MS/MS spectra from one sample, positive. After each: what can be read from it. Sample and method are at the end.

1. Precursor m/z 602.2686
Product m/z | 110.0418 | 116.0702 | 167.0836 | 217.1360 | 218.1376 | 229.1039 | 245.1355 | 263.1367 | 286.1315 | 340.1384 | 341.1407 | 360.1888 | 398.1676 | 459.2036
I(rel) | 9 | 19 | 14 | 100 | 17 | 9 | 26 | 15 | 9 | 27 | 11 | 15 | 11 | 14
label | - | C5H10NO2+ | - | - | - | - | - | - | - | - | - | - | - | -
Annotation: C29H40N5O7S+; most likely C29H39N5O7S as [M+H]+. No structure assigned. A better scan would help confirm this. tR 3.0 min.
Possible structures for C29H39N5O7S [M+H]+ (probability): CSCCC(NC(=O)C1CCC(=O)N1)C(=O)N1CCCC1C(=O)NC(Cc1ccccc1)C(=O)N1CCCC1C(=O)O (in silico) 0.18; other 0.82

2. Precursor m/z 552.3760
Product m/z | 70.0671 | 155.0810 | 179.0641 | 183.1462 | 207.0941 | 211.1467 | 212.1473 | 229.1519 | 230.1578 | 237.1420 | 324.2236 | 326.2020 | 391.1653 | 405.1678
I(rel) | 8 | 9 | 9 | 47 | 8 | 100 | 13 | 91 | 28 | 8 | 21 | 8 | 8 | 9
label | - | C7H11N2O2+ | - | - | - | C16H19+ | - | C11H21N2O3+ | - | C9H21N2O5+ | C12H30N5O5+ | C11H28N5O6+ | - | -
Annotation: C28H50N5O6+; most likely C28H49N5O6 as [M+H]+. No structure assigned. tR 3.0 min.
Possible structures for C28H49N5O6 [M+H]+ (probability): CCC(C)C(N)C(=O)N1CCCC1C(=O)NC(C(=O)N1CCCC1C(=O)NC(C(=O)O)C(C)CC)C(C)CC (in silico) 0.15; other 0.85

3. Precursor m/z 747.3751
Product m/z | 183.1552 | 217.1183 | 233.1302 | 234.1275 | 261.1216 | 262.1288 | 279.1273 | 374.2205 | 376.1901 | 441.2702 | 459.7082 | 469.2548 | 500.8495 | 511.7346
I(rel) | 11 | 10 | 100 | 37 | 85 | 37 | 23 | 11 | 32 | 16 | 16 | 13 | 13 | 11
label | - | - | - | C17H16N+ | - | - | - | - | - | - | - | - | - | -
Annotation: C39H51N6O9+; most likely C39H50N6O9 as [M+H]+. No structure assigned. A better scan would help confirm this. tR 3.2 min.

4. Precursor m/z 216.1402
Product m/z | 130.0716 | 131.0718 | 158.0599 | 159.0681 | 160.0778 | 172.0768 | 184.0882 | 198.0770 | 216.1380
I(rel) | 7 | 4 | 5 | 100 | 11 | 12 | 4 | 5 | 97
label | - | - | C10H8NO+ (loss of C4H10) | - | - | C11H10NO+ (loss of C3H8) | - | - | C14H18NO+ (precursor)
Annotation: [M+H]+ of C14H17NO; best candidate, uncertain: Pseudane V, CCCCCc1cc(=O)c2ccccc2[nH]1. Class: Quinolines and derivatives. tR 3.3 min.
Possible structures for C14H17NO [M+H]+ (probability): Pseudane V, CCCCCc1cc(=O)c2ccccc2[nH]1 0.52; 2-isopentylquinoline-4-one, CC(C)CCc1cc(=O)c2ccccc2[nH]1 0.10; other 0.38

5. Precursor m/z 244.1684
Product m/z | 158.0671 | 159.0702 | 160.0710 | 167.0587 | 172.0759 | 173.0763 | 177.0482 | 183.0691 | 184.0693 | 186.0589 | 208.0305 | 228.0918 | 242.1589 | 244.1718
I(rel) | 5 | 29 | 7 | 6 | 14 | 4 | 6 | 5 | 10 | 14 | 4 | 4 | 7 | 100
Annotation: Tentative composition C16H22NO+. tR 3.6 min.

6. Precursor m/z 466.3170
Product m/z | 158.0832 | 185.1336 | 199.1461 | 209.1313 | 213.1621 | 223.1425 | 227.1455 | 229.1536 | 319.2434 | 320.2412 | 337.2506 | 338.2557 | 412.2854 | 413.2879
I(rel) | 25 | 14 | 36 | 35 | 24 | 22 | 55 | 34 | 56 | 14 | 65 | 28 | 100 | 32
label | - | C14H17+ | C15H19+ | C16H17+ | C16H21+ | - | C16H19O+ | - | C24H31+ | C16H34NO5+ | C24H33O+ | - | C26H38NO3+ (loss of 3 H2O) | -
Annotation: [M+H]+ of C26H43NO6, probably glycocholic acid, CC(CCC(=O)NCC(=O)O)C1CCC2C3C(O)CC4CC(O)CCC4(C)C3CC(O)C12C. tR 3.6 min.
Possible structures for C26H43NO6 [M+H]+ (probability): glycocholic acid, CC(CCC(=O)NCC(=O)O)C1CCC2C3C(O)CC4CC(O)CCC4(C)C3CC(O)C12C 0.84; other 0.16

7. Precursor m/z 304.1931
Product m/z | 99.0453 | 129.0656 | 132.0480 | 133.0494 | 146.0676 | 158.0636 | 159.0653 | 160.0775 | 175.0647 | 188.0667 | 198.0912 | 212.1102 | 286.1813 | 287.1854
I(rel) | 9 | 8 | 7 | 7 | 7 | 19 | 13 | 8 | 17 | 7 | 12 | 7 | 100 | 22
label | C5H7O2+ | - | - | - | - | - | - | C10H10NO+ | - | - | - | - | C18H24NO2+ (loss of H2O) | -
Annotation: Tentative composition C18H26NO3+. A better scan would help confirm this. tR 4.0 min.

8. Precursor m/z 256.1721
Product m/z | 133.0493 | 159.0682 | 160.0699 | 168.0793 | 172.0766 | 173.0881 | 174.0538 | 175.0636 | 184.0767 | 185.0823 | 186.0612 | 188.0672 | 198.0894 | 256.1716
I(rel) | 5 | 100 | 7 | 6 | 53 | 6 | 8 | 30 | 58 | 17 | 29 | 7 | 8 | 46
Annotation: Reads as calcium adduct ion (CaC13H28O2+). tR 4.2 min.

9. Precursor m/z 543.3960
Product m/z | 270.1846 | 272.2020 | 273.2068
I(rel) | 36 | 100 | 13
label | C18H24NO+ | C18H26NO+ | -
Annotation: Tentative composition C36H51N2O2+. tR 4.6 min.

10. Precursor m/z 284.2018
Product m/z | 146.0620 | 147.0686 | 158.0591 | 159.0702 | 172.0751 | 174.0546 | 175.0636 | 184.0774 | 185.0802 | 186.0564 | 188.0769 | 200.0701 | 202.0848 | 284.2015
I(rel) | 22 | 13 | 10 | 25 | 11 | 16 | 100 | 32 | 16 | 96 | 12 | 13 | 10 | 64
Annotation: Reads as calcium adduct ion (CaC13H30N3O+). tR 4.6 min.

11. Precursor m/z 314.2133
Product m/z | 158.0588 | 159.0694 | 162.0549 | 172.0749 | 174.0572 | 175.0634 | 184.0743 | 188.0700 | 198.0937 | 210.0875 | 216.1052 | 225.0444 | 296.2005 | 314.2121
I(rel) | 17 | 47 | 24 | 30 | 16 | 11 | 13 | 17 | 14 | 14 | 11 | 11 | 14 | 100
label | C10H8NO+ | - | C9H8NO2+ | C11H10NO+ | - | - | C12H10NO+ | C11H10NO2+ | - | - | - | - | C20H26NO+ (loss of H2O) | C20H28NO2+ (precursor)
Annotation: C20H28NO2+; most likely C20H27NO2 as [M+H]+. No structure assigned. Class: Quinolines and derivatives. tR 4.6 min.
Possible structures for C20H27NO2 [M+H]+ (probability): 2-((Z)-undec-4'-enyl)-4-hydroxyquinoline N-oxide, CCCCCCC=CCCCc1cc(O)c2ccccc2[n+]1[O-] 0.30; other 0.70

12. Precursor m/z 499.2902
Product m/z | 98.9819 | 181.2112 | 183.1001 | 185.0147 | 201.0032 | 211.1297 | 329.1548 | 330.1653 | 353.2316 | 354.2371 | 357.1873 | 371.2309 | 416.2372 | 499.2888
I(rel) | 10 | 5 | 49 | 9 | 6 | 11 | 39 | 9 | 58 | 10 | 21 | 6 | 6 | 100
label | - | - | - | - | C7H5O7+ | C10H20NaO3+ | C14H26NaO7+ | - | - | - | - | C16H35O9+ | - | C24H44NaO9+ (precursor)
Annotation: Tentatively CCCCCCCC(CC(=O)O)OC(=O)CC(CCCCC)OC1OC(C)C(O)C(O)C1O or a related isomer (C24H44O9, [M+Na]+). Class: Fatty Acyls. tR 4.8 min.
Possible structures for C24H44O9 [M+Na]+ (probability): CCCCCCCC(CC(=O)O)OC(=O)CC(CCCCC)OC1OC(C)C(O)C(O)C1O 0.14; CCCCCCCC(CC(=O)OC(CCCCC)CC(=O)O)OC1OC(C)C(O)C(O)C1O (in silico) 0.05; other 0.81

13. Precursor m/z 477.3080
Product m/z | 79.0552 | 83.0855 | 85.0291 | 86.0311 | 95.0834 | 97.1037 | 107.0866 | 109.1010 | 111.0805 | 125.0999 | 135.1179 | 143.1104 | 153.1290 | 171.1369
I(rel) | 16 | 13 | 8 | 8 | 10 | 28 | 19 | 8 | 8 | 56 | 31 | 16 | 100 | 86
label | C6H7+ | C6H11+ | C4H5O2+ | - | - | - | C8H11+ | C8H13+ | C7H11O+ | - | C10H15+ | - | C10H17O+ | C10H19O2+
Annotation: C24H45O9+; most likely C24H44O9 as [M+H]+. No structure assigned. tR 4.8 min.
Possible structures for C24H44O9 [M+H]+ (probability): CCCCCCCC(CC(=O)O)OC(=O)CC(CCCCC)OC1OC(C)C(O)C(O)C1O 0.18; CCCCCCCC(CC(=O)OC(CCCCC)CC(=O)O)OC1OC(C)C(O)C(O)C1O (in silico) 0.07; other 0.75

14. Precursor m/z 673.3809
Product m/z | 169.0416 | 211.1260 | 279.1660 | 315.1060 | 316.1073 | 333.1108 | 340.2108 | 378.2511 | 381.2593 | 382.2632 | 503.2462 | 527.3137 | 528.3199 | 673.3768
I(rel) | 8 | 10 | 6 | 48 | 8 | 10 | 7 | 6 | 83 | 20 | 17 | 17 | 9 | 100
label | - | - | - | - | - | - | - | - | - | - | - | C26H48NaO9+ | - | C32H58NaO13+ (precursor)
Annotation: Tentatively Rha-Rha-C10-C10, CCCCCCCC(CC(=O)O)OC(=O)CC(CCCCCCC)OC1OC(C)C(O)C(O)C1OC1OC(C)C(O)C(O)C1O or a related isomer (C32H58O13, [M+Na]+). tR 4.9 min.
Possible structures for C32H58O13 [M+Na]+ (probability): Rha-Rha-C10-C10, CCCCCCCC(CC(=O)O)OC(=O)CC(CCCCCCC)OC1OC(C)C(O)C(O)C1OC1OC(C)C(O)C(O)C1O 0.63; CCCCCCCC(CC(=O)O)OC(=O)CC(CCCCCCC)OC1OC(C)C(O)C(OC2OC(C)C(O)C(O)C2O)C1O 0.06; CCCCCCCC(CC(=O)O)OC(=O)CC(CCCCCCC)OC1(OC2OC(C)C(O)C(O)C2O)COC(C)C(O)C1O 0.05; CCCCCC(C)C(CC(=O)O)OC(=O)CC(OC1OC(C)C(O)C(O)C1OC1OC(C)C(O)C(O)C1O)C(C)CCCCC 0.04; other 0.22

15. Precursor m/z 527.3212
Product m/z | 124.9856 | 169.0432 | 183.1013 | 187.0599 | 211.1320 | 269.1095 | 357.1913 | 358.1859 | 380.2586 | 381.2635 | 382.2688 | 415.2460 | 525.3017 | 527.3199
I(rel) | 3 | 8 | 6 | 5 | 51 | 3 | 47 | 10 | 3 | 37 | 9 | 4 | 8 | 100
label | - | - | C10H15O3+ | C8H11O5+ | - | - | - | - | - | - | - | - | - | C26H48NaO9+ (precursor)
Annotation: [M+Na]+ of C26H48O9; probably Rha-C10-C10, CCCCCCCC(CC(=O)O)OC(=O)CC(CCCCCCC)OC1OC(C)C(O)C(O)C1O or a near isomer. Class: Fatty Acyls. tR 5.1 min.
Possible structures for C26H48O9 [M+Na]+ (probability): Rha-C10-C10, CCCCCCCC(CC(=O)O)OC(=O)CC(CCCCCCC)OC1OC(C)C(O)C(O)C1O 0.77; other 0.23

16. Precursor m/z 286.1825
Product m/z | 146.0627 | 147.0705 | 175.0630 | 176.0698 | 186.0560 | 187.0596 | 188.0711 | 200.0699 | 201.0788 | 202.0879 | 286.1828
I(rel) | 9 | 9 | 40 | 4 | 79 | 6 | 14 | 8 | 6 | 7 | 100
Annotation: Reads as calcium adduct ion (CaC17H28N+). tR 5.1 min.

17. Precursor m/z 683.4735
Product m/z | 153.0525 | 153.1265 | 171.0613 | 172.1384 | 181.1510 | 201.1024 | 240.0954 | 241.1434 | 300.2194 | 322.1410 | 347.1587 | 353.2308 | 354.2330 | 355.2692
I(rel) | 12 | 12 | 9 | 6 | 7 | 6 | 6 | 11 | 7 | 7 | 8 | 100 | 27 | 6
label | - | C10H17O+ | - | - | - | C12H13N2O+ | - | C13H21O4+ | - | C20H20NO3+ | - | - | - | -
Annotation: Tentative composition C44H63N2O4+. Another ion of the same compound would help confirm this. tR 5.2 min.

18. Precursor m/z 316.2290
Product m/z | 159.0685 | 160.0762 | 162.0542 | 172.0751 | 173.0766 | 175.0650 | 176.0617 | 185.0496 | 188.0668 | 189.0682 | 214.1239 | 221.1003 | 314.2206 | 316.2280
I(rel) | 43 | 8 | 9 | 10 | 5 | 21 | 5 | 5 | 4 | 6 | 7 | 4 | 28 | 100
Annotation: Tentative composition C20H30NO2+. A better scan would help confirm this. tR 5.2 min.

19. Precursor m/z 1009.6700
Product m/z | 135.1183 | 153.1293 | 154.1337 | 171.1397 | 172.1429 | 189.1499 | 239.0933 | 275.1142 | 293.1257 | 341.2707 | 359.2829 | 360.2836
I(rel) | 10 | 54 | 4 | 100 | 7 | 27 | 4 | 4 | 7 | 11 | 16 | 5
label | C10H15+ | - | - | C10H19O2+ | - | C10H21O3+ | C12H15O5+ | C12H19O7+ | C12H21O8+ | C20H37O4+ | C20H39O5+ | -
Annotation: Tentatively Rha-C10-C10, CCCCCCCC(CC(=O)O)OC(=O)CC(CCCCCCC)OC1OC(C)C(O)C(O)C1O or a related isomer (C26H48O9, [2M+H]+). Another ion of the same compound would help confirm this. tR 5.2 min.

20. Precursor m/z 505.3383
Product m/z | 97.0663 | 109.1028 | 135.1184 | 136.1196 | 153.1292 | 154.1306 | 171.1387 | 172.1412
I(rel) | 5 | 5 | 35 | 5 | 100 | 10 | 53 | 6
label | C6H9O+ | C8H13+ | C10H15+ | - | C10H17O+ | - | C10H19O2+ | -
Annotation: [M+H]+ of C26H48O9; probably Rha-C10-C10, CCCCCCCC(CC(=O)O)OC(=O)CC(CCCCCCC)OC1OC(C)C(O)C(O)C1O or a near isomer. Class: Fatty Acyls. tR 5.3 min.
Possible structures for C26H48O9 [M+H]+ (probability): Rha-C10-C10, CCCCCCCC(CC(=O)O)OC(=O)CC(CCCCCCC)OC1OC(C)C(O)C(O)C1O 0.79; other 0.21

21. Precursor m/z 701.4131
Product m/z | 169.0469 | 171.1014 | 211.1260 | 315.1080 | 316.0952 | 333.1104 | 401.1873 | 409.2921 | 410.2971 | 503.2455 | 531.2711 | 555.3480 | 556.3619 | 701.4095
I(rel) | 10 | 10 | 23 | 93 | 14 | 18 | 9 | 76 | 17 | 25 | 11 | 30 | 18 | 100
label | C6H10NaO4+ | C9H15O3+ | - | - | - | - | - | - | - | - | C24H44NaO11+ | C28H52NaO9+ | - | C34H62NaO13+ (precursor)
Annotation: Tentatively CCCCCCCCCC(CC(=O)O)OC(=O)CC(CCCCCCC)OC1OC(C)C(O)C(O)C1OC1OC(C)C(O)C(O)C1O or a related isomer (C34H62O13, [M+Na]+). Class: Fatty Acyls. tR 5.4 min.
Possible structures for C34H62O13 [M+Na]+ (probability): CCCCCCCCCC(CC(=O)O)OC(=O)CC(CCCCCCC)OC1OC(C)C(O)C(O)C1OC1OC(C)C(O)C(O)C1O 0.38; other 0.62

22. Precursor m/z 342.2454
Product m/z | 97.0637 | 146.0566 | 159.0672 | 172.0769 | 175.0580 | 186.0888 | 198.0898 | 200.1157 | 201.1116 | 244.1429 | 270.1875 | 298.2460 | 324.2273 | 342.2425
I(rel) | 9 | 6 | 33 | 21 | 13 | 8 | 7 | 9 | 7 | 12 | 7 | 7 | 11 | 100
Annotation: Tentative composition C22H32NO2+. tR 5.4 min.

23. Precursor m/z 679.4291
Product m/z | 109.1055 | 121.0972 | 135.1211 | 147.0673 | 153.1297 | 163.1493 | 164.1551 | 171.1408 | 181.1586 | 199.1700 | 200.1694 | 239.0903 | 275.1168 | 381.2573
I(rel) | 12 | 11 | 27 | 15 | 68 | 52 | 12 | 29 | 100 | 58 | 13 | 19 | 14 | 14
label | - | - | - | - | - | C12H19+ | - | - | C12H21O+ | C12H23O2+ | - | C12H15O5+ | - | -
Annotation: Tentative composition C34H63O13+. A better scan would help confirm this. tR 5.4 min.
Possible structures for C34H62O13 [M+H]+ (probability): CCCCCCCCCC(CC(=O)O)OC(=O)CC(CCCCCCC)OC1OC(C)C(O)C(O)C1OC1OC(C)C(O)C(O)C1O 0.24; CCCCCCCCCC(CC(=O)OC(CCCCCCC)CC(=O)O)OC1OC(C)C(O)C(O)C1OC1OC(C)C(O)C(O)C1O 0.13; CCCCCCCCCC(CC(=O)O)OC(=O)CC(CCCCCCC)OC1OC(C)C(O)C(OC2OC(C)C(O)C(O)C2O)C1O 0.03; other 0.60

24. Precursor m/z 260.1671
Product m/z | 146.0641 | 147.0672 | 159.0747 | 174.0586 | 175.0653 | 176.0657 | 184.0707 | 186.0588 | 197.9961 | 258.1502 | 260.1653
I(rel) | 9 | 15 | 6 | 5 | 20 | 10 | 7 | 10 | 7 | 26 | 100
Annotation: C16H22NO2+; most likely C16H21NO2 as [M+H]+. No structure assigned. tR 5.5 min.

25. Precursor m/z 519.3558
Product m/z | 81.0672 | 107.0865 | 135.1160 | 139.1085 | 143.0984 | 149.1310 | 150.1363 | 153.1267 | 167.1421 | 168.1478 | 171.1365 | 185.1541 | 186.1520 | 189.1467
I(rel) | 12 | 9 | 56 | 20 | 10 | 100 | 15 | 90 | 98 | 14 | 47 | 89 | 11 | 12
label | - | C8H11+ | C10H15+ | - | - | C11H17+ | - | C10H17O+ | C11H19O+ | - | C10H19O2+ | C11H21O2+ | - | C10H21O3+
Annotation: C27H51O9+; most likely C27H50O9 as [M+H]+. No structure assigned. Another ion of the same compound would help confirm this. tR 5.5 min.

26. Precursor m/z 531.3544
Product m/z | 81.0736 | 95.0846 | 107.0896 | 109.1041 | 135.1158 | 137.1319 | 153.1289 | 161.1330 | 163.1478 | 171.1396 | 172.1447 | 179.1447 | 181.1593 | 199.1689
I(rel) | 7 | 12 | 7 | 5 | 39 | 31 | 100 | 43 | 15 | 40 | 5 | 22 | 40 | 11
label | - | C7H11+ | - | - | C10H15+ | C10H17+ | C10H17O+ | C12H17+ | C12H19+ | C10H19O2+ | - | C12H19O+ | C12H21O+ | C12H23O2+
Annotation: C28H51O9+; most likely C28H50O9 as [M+H]+. No structure assigned. Class: Fatty Acyls. tR 5.6 min.
Possible structures for C28H50O9 [M+H]+ (probability): CCCCC=CCCCC(CC(=O)OC(CCCCCCC)CC(=O)O)OC1OC(C)C(O)C(O)C1O 0.30; CCCCCCC=CCC(CC(=O)O)OC(=O)CC(CCCCCCC)OC1OC(C)C(O)C(O)C1O (in silico) 0.03; other 0.67

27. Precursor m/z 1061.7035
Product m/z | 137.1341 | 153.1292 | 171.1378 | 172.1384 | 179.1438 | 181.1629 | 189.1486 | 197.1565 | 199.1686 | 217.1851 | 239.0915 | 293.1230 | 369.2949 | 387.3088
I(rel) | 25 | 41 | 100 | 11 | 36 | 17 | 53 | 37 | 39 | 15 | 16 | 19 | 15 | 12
label | C10H17+ | C10H17O+ | C10H19O2+ | - | C12H19O+ | - | C10H21O3+ | - | C12H23O2+ | - | C12H15O5+ | C12H21O8+ | - | -
Annotation: Tentatively CCCCC=CCCCC(CC(=O)OC(CCCCCCC)CC(=O)O)OC1OC(C)C(O)C(O)C1O or a related isomer (C28H50O9, [2M+H]+). Class: Fatty Acyls. Another ion of the same compound would help confirm this. tR 5.6 min.

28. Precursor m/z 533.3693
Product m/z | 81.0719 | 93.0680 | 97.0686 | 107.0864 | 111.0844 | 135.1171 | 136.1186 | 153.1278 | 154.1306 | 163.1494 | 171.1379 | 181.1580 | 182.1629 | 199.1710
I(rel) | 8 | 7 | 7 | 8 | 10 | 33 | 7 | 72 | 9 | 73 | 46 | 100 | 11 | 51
label | - | C7H9+ | - | C8H11+ | - | C10H15+ | - | C10H17O+ | - | C12H19+ | C10H19O2+ | C12H21O+ | - | C12H23O2+
Annotation: Tentatively CCCCCCCCCC(CC(=O)OC(CCCCCCC)CC(=O)O)OC1OC(C)C(O)C(O)C1O or a related isomer (C28H52O9, [M+H]+). Class: Fatty Acyls. tR 5.7 min.
Possible structures for C28H52O9 [M+H]+ (probability): CCCCCCCCCC(CC(=O)OC(CCCCCCC)CC(=O)O)OC1OC(C)C(O)C(O)C1O 0.26; CCCCCCCCCC(CC(=O)O)OC(=O)CC(CCCCCCC)OC1OC(C)C(O)C(O)C1O 0.18; other 0.56

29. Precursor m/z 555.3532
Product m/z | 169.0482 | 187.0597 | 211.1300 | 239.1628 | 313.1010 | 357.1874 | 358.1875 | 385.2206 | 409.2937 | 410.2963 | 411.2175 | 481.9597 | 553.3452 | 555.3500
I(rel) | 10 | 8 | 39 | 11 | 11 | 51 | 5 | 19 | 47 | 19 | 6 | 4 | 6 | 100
label | - | - | C10H20NaO3+ | - | - | - | - | - | - | - | - | - | - | -
Annotation: Tentatively CCCCCCCCCC(CC(=O)O)OC(=O)CC(CCCCCCC)OC1OC(C)C(O)C(O)C1O or a related isomer (C28H52O9, [M+Na]+). Class: Fatty Acyls. tR 5.7 min.
Possible structures for C28H52O9 [M+Na]+ (probability): CCCCCCCCCC(CC(=O)O)OC(=O)CC(CCCCCCC)OC1OC(C)C(O)C(O)C1O 0.40; CCCCCCCCCC(CC(=O)OC(CCCCCCC)CC(=O)O)OC1OC(C)C(O)C(O)C1O 0.15; other 0.45

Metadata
Species: Pseudomonas aeruginosa
Acquired on: microTOF LC
Preparation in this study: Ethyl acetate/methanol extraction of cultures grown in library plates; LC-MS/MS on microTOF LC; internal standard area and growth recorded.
Strain: PA14
Genotype: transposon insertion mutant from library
Extract: ethyl acetate/methanol
Data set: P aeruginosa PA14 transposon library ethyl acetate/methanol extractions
Tags: proteomics
Accession: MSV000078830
